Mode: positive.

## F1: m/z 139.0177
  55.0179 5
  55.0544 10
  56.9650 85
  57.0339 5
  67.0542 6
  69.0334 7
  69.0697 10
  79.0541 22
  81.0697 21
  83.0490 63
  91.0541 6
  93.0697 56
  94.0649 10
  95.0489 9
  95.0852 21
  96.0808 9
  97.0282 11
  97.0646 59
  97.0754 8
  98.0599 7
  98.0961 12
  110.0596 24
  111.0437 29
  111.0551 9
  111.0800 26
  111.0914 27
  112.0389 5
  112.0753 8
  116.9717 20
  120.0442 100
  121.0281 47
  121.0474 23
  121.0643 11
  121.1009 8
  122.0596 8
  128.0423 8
Small ions: 57.0339 C3H5O+, 55.0544 C4H7+. No confident formula. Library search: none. Retention time: 6.0 min.

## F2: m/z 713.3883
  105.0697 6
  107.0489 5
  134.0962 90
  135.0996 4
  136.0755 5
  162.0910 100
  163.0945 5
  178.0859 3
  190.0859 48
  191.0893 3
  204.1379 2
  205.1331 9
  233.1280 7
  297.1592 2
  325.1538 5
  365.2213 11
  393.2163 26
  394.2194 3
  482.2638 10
Ion formula probably C41H53N4O7+. Retention time: 6.0 min.
Peaks:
105.0697 = C8H9+
107.0489 = C7H7O+
134.0962 = C9H12N+
136.0755 = C8H10NO+
162.0910 = C10H12NO+
190.0859 = C11H12NO2+
205.1331 = C12H17N2O+
233.1280 = C13H17N2O2+
325.1538 = C19H21N2O3+
365.2213 = C23H29N2O2+
393.2163 = C24H29N2O3+
482.2638 = C27H36N3O5+

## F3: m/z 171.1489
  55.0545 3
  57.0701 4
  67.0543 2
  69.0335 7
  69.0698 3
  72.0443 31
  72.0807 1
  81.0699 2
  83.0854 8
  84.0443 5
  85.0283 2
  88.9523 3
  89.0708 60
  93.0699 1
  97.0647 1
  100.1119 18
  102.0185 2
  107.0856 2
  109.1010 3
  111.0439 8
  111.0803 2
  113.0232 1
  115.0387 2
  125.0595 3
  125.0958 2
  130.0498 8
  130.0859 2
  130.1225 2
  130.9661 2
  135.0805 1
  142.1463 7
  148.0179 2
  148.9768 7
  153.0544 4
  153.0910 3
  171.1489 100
Ion C9H19N2O+, likely [M+H]+ of C9H18N2O; structure open. This scan alone may not settle the call. Retention time: 6.0 min.
Peaks:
55.0545 = C4H7+
57.0701 = C4H9+
69.0335 = C4H5O+
69.0698 = C5H9+
72.0443 = C3H6NO+ (C6H13N lost)
83.0854 = C6H11+ (C3H8N2O lost)
84.0443 = C4H6NO+ (C5H13N lost)
89.0708 = C3H9N2O+ (C6H10 lost)
100.1119 = C6H14N+ (C3H5NO lost)
107.0856 = C8H11+ (CH8N2O lost)
109.1010 = C8H13+ (CH6N2O lost)
171.1489 = precursor

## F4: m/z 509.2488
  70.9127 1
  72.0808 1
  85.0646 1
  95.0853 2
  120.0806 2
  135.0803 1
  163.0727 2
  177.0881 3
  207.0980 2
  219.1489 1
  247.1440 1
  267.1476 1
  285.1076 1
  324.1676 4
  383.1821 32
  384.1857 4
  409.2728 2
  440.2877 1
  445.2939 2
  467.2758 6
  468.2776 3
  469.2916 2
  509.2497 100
Ion formula probably C28H38NaO7+. This scan alone may not settle the call. Retention time: 6.0 min.
Peaks:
95.0853 = C7H11+
163.0727 = C8H12NaO2+
177.0881 = C9H14NaO2+
207.0980 = C10H16NaO3+
383.1821 = C21H28NaO5+
509.2497 = precursor

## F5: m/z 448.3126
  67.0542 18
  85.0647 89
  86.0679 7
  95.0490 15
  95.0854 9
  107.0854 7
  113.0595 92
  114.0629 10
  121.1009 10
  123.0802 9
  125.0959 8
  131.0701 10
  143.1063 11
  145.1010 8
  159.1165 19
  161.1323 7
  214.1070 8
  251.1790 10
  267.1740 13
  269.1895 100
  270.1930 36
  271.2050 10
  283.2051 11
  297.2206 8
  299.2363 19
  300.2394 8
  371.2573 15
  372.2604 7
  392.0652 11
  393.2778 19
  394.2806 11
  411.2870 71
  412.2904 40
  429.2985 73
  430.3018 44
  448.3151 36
Ion formula probably C27H43O5+. The selected precursor is its M+1 isotope peak. Retention time: 6.0 min.

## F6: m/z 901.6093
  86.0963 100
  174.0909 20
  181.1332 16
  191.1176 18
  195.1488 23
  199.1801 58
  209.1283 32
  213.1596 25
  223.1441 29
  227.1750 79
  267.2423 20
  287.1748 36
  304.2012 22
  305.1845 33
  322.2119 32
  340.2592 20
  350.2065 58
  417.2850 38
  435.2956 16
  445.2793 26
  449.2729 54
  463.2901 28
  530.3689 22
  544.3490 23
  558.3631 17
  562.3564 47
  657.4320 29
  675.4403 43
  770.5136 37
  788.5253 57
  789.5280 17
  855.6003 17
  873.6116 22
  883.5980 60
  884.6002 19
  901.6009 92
Mass differences fit H2O to 883.5980. Small ions: 86.0963 C5H12N+. Commonly read as 86.0963 (leucine or isoleucine immonium), though other structures fit. No confident formula. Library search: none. Retention time: 6.0 min.

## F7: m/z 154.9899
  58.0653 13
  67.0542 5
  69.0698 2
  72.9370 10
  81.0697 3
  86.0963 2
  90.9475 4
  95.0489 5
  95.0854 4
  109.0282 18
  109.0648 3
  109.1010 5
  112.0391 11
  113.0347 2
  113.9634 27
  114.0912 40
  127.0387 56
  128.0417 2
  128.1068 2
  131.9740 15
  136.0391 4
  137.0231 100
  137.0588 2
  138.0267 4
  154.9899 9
Likely iron adduct ion: FeC4H7N2O+. This scan alone may not settle the call. Retention time: 6.0 min.

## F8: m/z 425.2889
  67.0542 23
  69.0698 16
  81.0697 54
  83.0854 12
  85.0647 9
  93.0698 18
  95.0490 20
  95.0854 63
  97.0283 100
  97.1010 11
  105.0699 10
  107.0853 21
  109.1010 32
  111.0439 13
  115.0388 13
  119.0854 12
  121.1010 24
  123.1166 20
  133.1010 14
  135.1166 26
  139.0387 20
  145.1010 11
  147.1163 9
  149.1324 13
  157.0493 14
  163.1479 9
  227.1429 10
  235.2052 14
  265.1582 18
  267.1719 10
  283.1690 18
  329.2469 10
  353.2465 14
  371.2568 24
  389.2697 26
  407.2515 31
Ion C24H41O6+, likely [M+H]+ of C24H40O6; structure open. Retention time: 6.1 min.
Peaks:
67.0542 = C5H7+
69.0698 = C5H9+
81.0697 = C6H9+
83.0854 = C6H11+
85.0647 = C5H9O+
93.0698 = C7H9+
95.0490 = C6H7O+
95.0854 = C7H11+
97.0283 = C5H5O2+
97.1010 = C7H13+
105.0699 = C8H9+
107.0853 = C8H11+
109.1010 = C8H13+
111.0439 = C6H7O2+
115.0388 = C5H7O3+
119.0854 = C9H11+
121.1010 = C9H13+
123.1166 = C9H15+
133.1010 = C10H13+
135.1166 = C10H15+
139.0387 = C7H7O3+
145.1010 = C11H13+
147.1163 = C11H15+
149.1324 = C11H17+
157.0493 = C7H9O4+
163.1479 = C12H19+
227.1429 = C16H19O+
235.2052 = C16H27O+
329.2469 = C22H33O2+ (C2H8O4 lost)
353.2465 = C24H33O2+ (H8O4 lost)
371.2568 = C24H35O3+ (3 H2O lost)

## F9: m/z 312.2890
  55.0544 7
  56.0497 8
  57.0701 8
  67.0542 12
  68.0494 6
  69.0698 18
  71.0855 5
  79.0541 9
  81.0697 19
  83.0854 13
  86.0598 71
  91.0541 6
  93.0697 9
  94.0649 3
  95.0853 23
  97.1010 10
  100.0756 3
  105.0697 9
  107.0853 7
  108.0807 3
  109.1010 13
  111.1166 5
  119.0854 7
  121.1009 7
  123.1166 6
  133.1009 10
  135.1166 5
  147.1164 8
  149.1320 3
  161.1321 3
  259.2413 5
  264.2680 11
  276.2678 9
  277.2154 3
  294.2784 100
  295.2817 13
A weak lead: SPB 19:2;O2, C19H37NO2, [M+H]+. Retention time: 6.1 min.
Peaks:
55.0544 = C4H7+
56.0497 = C3H6N+
57.0701 = C4H9+
67.0542 = C5H7+
68.0494 = C4H6N+
69.0698 = C5H9+
71.0855 = C5H11+
79.0541 = C6H7+
81.0697 = C6H9+
83.0854 = C6H11+
86.0598 = C4H8NO+
91.0541 = C7H7+
93.0697 = C7H9+
95.0853 = C7H11+
97.1010 = C7H13+
105.0697 = C8H9+
107.0853 = C8H11+
109.1010 = C8H13+
111.1166 = C8H15+
119.0854 = C9H11+
121.1009 = C9H13+
123.1166 = C9H15+
133.1009 = C10H13+
135.1166 = C10H15+
147.1164 = C11H15+
259.2413 = C19H31+ (2 H2O + NH3 lost)
264.2680 = C18H34N+ (CH4O2 lost)
276.2678 = C19H34N+ (2 H2O lost)
294.2784 = C19H36NO+ (H2O lost)

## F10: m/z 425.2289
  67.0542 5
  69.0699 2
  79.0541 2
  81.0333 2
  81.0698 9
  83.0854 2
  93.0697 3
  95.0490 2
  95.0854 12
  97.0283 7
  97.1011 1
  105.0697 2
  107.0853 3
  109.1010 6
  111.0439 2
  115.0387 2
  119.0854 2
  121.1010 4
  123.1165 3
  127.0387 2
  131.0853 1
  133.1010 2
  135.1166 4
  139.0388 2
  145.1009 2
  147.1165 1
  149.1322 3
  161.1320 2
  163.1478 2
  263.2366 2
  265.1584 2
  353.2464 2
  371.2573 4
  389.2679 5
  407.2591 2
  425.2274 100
Ion C24H34NaO5+, likely [M+Na]+ of C24H34O5; structure open. This scan alone may not settle the call. Retention time: 6.1 min.
Chance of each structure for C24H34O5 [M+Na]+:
Gamabufotalin, CC12CCC(O)CC1CCC1C2C(O)CC2(C)C(c3ccc(=O)oc3)CCC12O 0.14
Telocinobufagin, CC12CCC(O)CC1(O)CCC1C2CCC2(C)C(c3ccc(=O)oc3)CCC12O 0.07
something else 0.79
Peaks:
67.0542 = C5H7+
69.0699 = C5H9+
79.0541 = C6H7+
81.0333 = C5H5O+
81.0698 = C6H9+
83.0854 = C6H11+
93.0697 = C7H9+
95.0490 = C6H7O+
95.0854 = C7H11+
97.0283 = C5H5O2+
97.1011 = C7H13+
105.0697 = C8H9+
107.0853 = C8H11+
109.1010 = C8H13+
111.0439 = C6H7O2+
115.0387 = C5H7O3+
119.0854 = C9H11+
121.1010 = C9H13+
123.1165 = C9H15+
127.0387 = C6H7O3+
131.0853 = C10H11+
133.1010 = C10H13+
135.1166 = C10H15+
139.0388 = C7H7O3+
145.1009 = C11H13+
147.1165 = C11H15+
149.1322 = C11H17+
161.1320 = C12H17+
163.1478 = C12H19+
263.2366 = C18H31O+
265.1584 = C19H21O+
425.2274 = precursor

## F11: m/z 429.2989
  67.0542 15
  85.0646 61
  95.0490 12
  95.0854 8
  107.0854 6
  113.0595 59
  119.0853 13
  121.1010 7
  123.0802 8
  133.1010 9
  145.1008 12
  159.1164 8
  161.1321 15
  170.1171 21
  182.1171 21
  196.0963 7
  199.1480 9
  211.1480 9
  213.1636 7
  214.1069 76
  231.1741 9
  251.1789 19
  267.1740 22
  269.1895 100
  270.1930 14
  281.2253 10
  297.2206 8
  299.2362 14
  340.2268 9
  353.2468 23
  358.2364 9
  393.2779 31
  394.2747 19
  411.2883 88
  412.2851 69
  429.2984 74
Ion C27H41O4+, likely [M+H]+ of C27H40O4; structure open. Likely class: Steroids and steroid derivatives. Retention time: 6.1 min.
Peaks:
67.0542 = C5H7+
85.0646 = C5H9O+
95.0490 = C6H7O+
95.0854 = C7H11+
107.0854 = C8H11+
113.0595 = C6H9O2+
119.0853 = C9H11+
121.1010 = C9H13+
123.0802 = C8H11O+
133.1010 = C10H13+
145.1008 = C11H13+
159.1164 = C12H15+
161.1321 = C12H17+
199.1480 = C15H19+
211.1480 = C16H19+
213.1636 = C16H21+
231.1741 = C16H23O+
251.1789 = C19H23+
267.1740 = C19H23O+
269.1895 = C19H25O+
281.2253 = C21H29+
297.2206 = C21H29O+
299.2362 = C21H31O+
353.2468 = C24H33O2+ (C3H8O2 lost)
393.2779 = C27H37O2+ (2 H2O lost)
411.2883 = C27H39O3+ (H2O lost)
429.2984 = precursor

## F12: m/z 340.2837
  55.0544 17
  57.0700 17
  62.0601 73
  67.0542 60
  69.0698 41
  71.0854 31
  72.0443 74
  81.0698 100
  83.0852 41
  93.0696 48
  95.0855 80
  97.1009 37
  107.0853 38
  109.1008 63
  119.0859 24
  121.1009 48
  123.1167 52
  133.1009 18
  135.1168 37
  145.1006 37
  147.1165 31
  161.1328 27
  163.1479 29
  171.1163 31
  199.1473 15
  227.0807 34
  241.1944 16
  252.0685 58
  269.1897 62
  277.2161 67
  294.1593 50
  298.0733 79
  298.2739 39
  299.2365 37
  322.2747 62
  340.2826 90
Ion C20H38NO3+, likely [M+H]+ of C20H37NO3; structure open. Retention time: 6.1 min.
Peaks:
55.0544 = C4H7+
57.0700 = C4H9+
62.0601 = C2H8NO+
67.0542 = C5H7+
69.0698 = C5H9+
71.0854 = C5H11+
72.0443 = C3H6NO+
81.0698 = C6H9+
83.0852 = C6H11+
93.0696 = C7H9+
95.0855 = C7H11+
97.1009 = C7H13+
107.0853 = C8H11+
109.1008 = C8H13+
119.0859 = C9H11+
121.1009 = C9H13+
123.1167 = C9H15+
133.1009 = C10H13+
135.1168 = C10H15+
145.1006 = C11H13+
147.1165 = C11H15+
161.1328 = C12H17+
163.1479 = C12H19+
171.1163 = C13H15+
241.1944 = C18H25+ (C2H13NO3 lost)
277.2161 = C18H29O2+ (C2H9NO lost)
298.2739 = C18H36NO2+ (C2H2O lost)
322.2747 = C20H36NO2+ (H2O lost)
340.2826 = precursor

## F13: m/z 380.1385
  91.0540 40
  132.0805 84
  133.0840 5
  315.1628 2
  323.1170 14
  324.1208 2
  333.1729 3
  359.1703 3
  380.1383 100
[M+H]+ of C24H17N3O2, probably Benzomalvin B, CN1C(=O)c2ccccc2-n2c(nc3ccccc3c2=O)C1=Cc1ccccc1. Likely class: Pyrimidodiazepines. Retention time: 6.1 min.
Chance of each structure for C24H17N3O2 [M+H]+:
Benzomalvin B, CN1C(=O)c2ccccc2-n2c(nc3ccccc3c2=O)C1=Cc1ccccc1 0.72
something else 0.28
Peaks:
91.0540 = C7H7+ benzyl/tropylium
132.0805 = C9H10N+
323.1170 = C22H15N2O+ (C2H3NO lost)
380.1383 = precursor

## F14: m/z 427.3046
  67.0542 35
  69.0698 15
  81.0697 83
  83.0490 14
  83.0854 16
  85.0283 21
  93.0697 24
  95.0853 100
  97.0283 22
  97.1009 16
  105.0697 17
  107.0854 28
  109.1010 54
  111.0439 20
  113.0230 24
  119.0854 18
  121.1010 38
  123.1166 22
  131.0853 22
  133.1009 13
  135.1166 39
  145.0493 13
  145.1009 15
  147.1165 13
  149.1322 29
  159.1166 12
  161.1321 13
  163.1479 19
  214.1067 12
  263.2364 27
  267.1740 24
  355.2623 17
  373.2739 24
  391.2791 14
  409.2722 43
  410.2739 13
Ion C24H43O6+, likely [M+H]+ of C24H42O6; structure open. This scan alone may not settle the call. Retention time: 6.2 min.
Peaks:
67.0542 = C5H7+
69.0698 = C5H9+
81.0697 = C6H9+
83.0490 = C5H7O+
83.0854 = C6H11+
85.0283 = C4H5O2+
93.0697 = C7H9+
95.0853 = C7H11+
97.0283 = C5H5O2+
97.1009 = C7H13+
105.0697 = C8H9+
107.0854 = C8H11+
109.1010 = C8H13+
111.0439 = C6H7O2+
113.0230 = C5H5O3+
119.0854 = C9H11+
121.1010 = C9H13+
123.1166 = C9H15+
131.0853 = C10H11+
133.1009 = C10H13+
135.1166 = C10H15+
145.0493 = C6H9O4+
145.1009 = C11H13+
147.1165 = C11H15+
149.1322 = C11H17+
159.1166 = C12H15+
161.1321 = C12H17+
163.1479 = C12H19+
263.2364 = C18H31O+
355.2623 = C24H35O2+ (H8O4 lost)
373.2739 = C24H37O3+ (3 H2O lost)

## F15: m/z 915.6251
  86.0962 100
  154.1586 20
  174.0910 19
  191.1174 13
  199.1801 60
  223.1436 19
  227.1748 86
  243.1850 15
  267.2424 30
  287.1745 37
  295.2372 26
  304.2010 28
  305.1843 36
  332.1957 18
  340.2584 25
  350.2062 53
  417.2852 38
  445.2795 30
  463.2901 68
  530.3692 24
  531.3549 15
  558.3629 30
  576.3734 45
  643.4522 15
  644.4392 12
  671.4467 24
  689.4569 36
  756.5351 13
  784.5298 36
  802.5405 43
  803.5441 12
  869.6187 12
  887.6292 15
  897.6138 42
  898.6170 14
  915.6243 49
Ion formula probably C48H83N8O9+. This scan alone may not settle the call. Retention time: 6.2 min.
Peaks:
86.0962 = C5H12N+
154.1586 = C10H20N+
174.0910 = C11H12NO+
191.1174 = C11H15N2O+
199.1801 = C11H23N2O+
223.1436 = C12H19N2O2+
227.1748 = C12H23N2O2+
243.1850 = C16H23N2+
267.2424 = C16H31N2O+
287.1745 = C17H23N2O2+
295.2372 = C17H31N2O2+
304.2010 = C17H26N3O2+
332.1957 = C18H26N3O3+
340.2584 = C18H34N3O3+
350.2062 = C18H28N3O4+
576.3734 = C30H50N5O6+
671.4467 = C36H59N6O6+
756.5351 = C41H70N7O6+
784.5298 = C42H70N7O7+
802.5405 = C42H72N7O8+
869.6187 = C47H81N8O7+ (CH2O2 lost)
887.6292 = C47H83N8O8+ (CO lost)
897.6138 = C48H81N8O8+ (H2O lost)
915.6243 = precursor

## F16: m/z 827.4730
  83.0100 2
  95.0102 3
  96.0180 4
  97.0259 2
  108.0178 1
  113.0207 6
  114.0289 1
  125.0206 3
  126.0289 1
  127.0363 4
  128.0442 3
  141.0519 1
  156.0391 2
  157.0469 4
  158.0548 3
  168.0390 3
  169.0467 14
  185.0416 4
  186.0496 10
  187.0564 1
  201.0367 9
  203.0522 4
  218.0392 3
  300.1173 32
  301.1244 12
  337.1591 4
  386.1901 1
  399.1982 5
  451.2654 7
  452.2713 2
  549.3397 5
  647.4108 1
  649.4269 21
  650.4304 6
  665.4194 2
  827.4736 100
Ion C41H72NaO15+, likely [M+Na]+ of C41H72O15; structure open. Likely class: Prenol lipids. Retention time: 6.2 min.
Chance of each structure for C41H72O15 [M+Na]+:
CCC(C)CC(C)C=C(C)C(OC1OC(CO)C(O)C(O)C1O)C(C)C=C(C)C(O)C(C)C=C(C)C(O)C(C)C=C(C)C(=O)OC(C(O)CO)C(O)C(O)CO 0.04
CCC(C)CC(C)C=C(C)C(OC1OC(CO)C(O)C(O)C1O)C(C)C=C(C)C(O)C(C)C=C(C)C(O)C(C)C=C(C)C(=O)OC(CO)C(O)C(O)C(O)CO 0.04
CCC(C)CC(C)C=C(C)C(OC1OC(CO)C(O)C(O)C1O)C(C)C=C(C)C(O)C(C)C=C(C)C(O)C(C)C=C(C)C(=O)OCC(O)C(O)C(O)C(O)CO 0.04
something else 0.88
Peaks:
83.0100 = C2H4NaO2+
95.0102 = C3H4NaO2+
97.0259 = C3H6NaO2+
113.0207 = C3H6NaO3+
125.0206 = C4H6NaO3+
127.0363 = C4H8NaO3+
141.0519 = C5H10NaO3+
157.0469 = C5H10NaO4+
169.0467 = C6H10NaO4+
185.0416 = C6H10NaO5+
201.0367 = C6H10NaO6+
203.0522 = C6H12NaO6+
301.1244 = C12H22NaO7+
337.1591 = C25H21O+
399.1982 = C18H32NaO8+
451.2654 = C23H40NaO7+
647.4108 = C35H60NaO9+
649.4269 = C35H62NaO9+
827.4736 = precursor

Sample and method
Organism or sample type: Alternaria
MS platform: Q Exactive
Study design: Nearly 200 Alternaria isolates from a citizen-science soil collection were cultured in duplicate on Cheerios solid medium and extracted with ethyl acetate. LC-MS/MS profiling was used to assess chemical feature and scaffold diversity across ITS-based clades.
Time: 3 weeks
Extract: ethyl acetate
Method: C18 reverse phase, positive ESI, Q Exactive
Material: fungal culture extract
Study: Chemical and Genetic Fungal Diversity
Keywords: LCMS, ALTERNARIA
Repository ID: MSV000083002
